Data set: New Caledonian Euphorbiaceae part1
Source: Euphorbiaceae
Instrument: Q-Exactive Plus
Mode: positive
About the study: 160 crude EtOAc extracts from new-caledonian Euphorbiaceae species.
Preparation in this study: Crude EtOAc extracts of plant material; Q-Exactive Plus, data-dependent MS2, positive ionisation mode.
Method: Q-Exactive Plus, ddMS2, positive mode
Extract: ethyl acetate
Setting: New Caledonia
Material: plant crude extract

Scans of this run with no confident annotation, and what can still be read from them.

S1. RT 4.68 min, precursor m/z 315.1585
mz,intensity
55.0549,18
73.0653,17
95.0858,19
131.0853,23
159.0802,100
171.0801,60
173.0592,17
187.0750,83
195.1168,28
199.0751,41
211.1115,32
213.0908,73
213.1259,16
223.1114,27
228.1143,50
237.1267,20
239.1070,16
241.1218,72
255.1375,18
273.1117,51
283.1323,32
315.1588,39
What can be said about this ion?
Likely calcium adduct ion: CaC16H28O2Na+. Estimated probability 0.64.

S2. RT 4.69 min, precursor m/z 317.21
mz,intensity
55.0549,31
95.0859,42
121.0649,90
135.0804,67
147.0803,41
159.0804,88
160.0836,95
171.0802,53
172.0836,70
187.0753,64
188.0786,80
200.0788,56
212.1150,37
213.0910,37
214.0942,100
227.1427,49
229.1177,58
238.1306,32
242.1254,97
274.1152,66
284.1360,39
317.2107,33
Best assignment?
Small ions: 135.0804 C9H11O+, 121.0649 C8H9O+, 95.0859 C7H11+.

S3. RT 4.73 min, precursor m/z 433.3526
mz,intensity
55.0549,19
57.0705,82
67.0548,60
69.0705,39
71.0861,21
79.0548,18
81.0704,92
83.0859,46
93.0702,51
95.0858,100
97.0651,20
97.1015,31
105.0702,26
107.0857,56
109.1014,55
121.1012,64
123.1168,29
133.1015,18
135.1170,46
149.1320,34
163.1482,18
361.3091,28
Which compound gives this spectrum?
Small ions: 163.1482 C12H19+, 149.1320 C11H17+, 135.1170 C10H15+, 133.1015 C10H13+, 123.1168 C9H15+, 121.1012 C9H13+, 109.1014 C8H13+, 107.0857 C8H11+, 105.0702 C8H9+, 97.1015 C7H13+, 97.0651 C6H9O+, 95.0858 C7H11+, 93.0702 C7H9+, 83.0859 C6H11+, 81.0704 C6H9+, 79.0548 C6H7+, 71.0861 C5H11+, 69.0705 C5H9+, 67.0548 C5H7+.

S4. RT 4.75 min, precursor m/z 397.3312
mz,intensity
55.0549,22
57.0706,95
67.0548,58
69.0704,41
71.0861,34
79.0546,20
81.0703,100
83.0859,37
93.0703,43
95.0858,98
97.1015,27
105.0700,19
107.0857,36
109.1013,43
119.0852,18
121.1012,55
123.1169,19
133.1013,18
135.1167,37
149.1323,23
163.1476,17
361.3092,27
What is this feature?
Small ions: 149.1323 C11H17+, 135.1167 C10H15+, 133.1013 C10H13+, 123.1169 C9H15+, 121.1012 C9H13+, 119.0852 C9H11+, 109.1013 C8H13+, 107.0857 C8H11+, 105.0700 C8H9+, 97.1015 C7H13+, 95.0858 C7H11+, 93.0703 C7H9+, 83.0859 C6H11+, 81.0703 C6H9+, 79.0546 C6H7+, 71.0861 C5H11+, 69.0704 C5H9+, 67.0548 C5H7+.

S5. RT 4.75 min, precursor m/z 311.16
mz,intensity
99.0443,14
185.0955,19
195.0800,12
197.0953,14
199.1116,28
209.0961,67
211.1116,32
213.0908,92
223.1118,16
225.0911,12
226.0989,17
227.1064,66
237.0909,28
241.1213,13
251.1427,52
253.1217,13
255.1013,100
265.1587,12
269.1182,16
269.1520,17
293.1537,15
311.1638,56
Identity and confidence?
Small ions: 99.0443 C5H7O2+.

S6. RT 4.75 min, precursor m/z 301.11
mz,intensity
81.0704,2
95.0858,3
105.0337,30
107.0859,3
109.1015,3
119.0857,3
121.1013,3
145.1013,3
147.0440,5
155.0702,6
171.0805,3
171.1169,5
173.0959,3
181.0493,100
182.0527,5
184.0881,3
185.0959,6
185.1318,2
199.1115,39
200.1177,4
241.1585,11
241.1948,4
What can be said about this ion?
Small ions: 171.1169 C13H15+, 155.0702 C8H11O3+.

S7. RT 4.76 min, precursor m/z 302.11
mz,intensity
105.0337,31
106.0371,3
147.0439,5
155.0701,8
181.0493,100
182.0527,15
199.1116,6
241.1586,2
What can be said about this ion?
Small ions: 155.0701 C8H11O3+.

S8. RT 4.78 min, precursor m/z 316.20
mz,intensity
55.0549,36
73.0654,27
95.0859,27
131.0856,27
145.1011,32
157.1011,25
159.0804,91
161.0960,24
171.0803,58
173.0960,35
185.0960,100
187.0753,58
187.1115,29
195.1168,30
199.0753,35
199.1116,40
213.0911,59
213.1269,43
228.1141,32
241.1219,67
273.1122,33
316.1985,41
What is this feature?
Composition C20H27O3+; not identified further. What was isolated is the M+1 isotope of that ion. Estimated probability 0.97.
